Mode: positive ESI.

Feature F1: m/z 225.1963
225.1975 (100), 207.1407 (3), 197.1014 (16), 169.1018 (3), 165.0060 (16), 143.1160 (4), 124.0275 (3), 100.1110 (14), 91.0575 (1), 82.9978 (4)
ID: Ion formula probably C13H25N2O+. Elutes at 40 s.

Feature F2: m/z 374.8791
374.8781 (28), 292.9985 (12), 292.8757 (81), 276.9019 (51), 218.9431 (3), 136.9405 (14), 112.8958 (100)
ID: Reads as inorganic or metal-containing ion. Elutes at 23 s.

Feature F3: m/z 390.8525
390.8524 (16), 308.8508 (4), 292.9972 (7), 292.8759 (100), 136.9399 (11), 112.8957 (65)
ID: Reads as inorganic or metal-containing ion. Elutes at 23 s.

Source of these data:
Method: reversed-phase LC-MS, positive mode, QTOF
Run type: pooled QC
Dataset: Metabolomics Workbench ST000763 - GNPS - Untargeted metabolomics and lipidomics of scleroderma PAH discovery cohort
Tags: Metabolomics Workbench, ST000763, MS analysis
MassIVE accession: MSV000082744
